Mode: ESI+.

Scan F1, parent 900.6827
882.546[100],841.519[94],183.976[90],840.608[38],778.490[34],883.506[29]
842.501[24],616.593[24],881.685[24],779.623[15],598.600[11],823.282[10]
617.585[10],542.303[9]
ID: Best ion formula, uncertain: C54H95NO7P+. A better scan would help confirm this. Retention 1368 s.

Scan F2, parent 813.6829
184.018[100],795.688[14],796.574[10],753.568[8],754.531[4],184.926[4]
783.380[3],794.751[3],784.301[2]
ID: Best ion formula, uncertain: C47H94N2O6P+. A better scan would help confirm this. Retention 1366 s.

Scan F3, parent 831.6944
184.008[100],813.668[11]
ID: Probably SM 42:1;O3, C47H95N2O7P, as [M+H]+. A better scan would help confirm this. Retention 1353 s.

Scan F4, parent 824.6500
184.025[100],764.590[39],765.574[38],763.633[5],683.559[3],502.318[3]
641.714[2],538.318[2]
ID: Best ion formula, uncertain: C48H91NO7P+. A better scan would help confirm this. Retention 1374 s.

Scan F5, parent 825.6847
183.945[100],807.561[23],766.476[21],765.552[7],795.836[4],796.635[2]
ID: Best ion formula, uncertain: C48H94N2O6P+. A better scan would help confirm this. Some main peaks are unassigned, so the spectrum may be mixed. Retention 1367 s.

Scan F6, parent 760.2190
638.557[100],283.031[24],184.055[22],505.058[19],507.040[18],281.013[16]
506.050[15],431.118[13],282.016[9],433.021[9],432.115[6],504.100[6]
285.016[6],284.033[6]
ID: Reads as siloxane background ion. A better scan would help confirm this. Retention 1359 s.

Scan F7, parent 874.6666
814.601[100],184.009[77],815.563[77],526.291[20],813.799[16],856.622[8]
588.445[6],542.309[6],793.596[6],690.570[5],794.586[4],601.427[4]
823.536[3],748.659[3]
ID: Best ion formula, uncertain: C52H93NO7P+. A better scan would help confirm this. Some main peaks are unassigned, so the spectrum may be mixed. Retention 1372 s.

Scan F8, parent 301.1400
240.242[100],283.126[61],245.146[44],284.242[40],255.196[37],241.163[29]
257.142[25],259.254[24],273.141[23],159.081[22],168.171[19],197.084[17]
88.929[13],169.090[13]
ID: Ion formula C16H22NaO4+; adduct and structure open. Another ion of the same compound would help confirm this. Retention 1372 s.

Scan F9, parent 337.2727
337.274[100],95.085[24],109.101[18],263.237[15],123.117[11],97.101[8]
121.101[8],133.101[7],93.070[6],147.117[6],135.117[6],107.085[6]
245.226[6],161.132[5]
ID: A weak lead: MG 18:2, C21H38O4, [M+H-H2O]+. Retention 1345 s.
Annotated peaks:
337.274 = precursor
263.237 = C18H31O+
245.226 = C18H29+
161.132 = C12H17+
147.117 = C11H15+
135.117 = C10H15+
133.101 = C10H13+
123.117 = C9H15+
121.101 = C9H13+
109.101 = C8H13+
107.085 = C8H11+
97.101 = C7H13+
95.085 = C7H11+
93.070 = C7H9+

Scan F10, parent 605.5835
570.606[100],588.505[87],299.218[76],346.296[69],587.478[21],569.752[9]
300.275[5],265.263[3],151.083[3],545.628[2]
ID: Reads as inorganic or metal-containing ion. A better scan would help confirm this. Retention 1365 s.

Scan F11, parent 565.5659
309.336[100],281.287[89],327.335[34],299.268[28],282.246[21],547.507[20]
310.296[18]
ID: Ion formula C36H73N2O2+; adduct and structure open. A better scan would help confirm this. Retention 1367 s.

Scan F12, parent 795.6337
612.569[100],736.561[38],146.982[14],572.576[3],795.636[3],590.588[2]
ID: Ion C44H89N2NaO6P+, likely [M+Na]+ of C44H89N2O6P; structure open. Retention 1361 s.
Annotated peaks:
795.636 = precursor
736.561 = C41H80NNaO6P+
146.982 = C2H5NaO4P+

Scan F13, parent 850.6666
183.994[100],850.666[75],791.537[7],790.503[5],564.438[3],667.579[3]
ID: Probably PC O-42:5, C50H92NO7P, as [M+H]+. A better scan would help confirm this. Retention 1371 s.

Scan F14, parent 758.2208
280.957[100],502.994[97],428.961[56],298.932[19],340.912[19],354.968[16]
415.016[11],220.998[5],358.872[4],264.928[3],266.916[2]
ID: Reads as siloxane background ion. A better scan would help confirm this. Retention 1355 s.

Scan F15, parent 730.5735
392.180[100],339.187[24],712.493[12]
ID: Best ion formula, uncertain: C41H81NO7P+. A better scan would help confirm this. Retention 1377 s.

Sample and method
Organism or sample type: Homo sapiens
Instrument: LTQ Velos ETD
Sample metadata: clinical group: undiagnosed disease network participant (proband or relative); material: blood plasma; method: LC-MS/MS lipidomics, positive mode
Project: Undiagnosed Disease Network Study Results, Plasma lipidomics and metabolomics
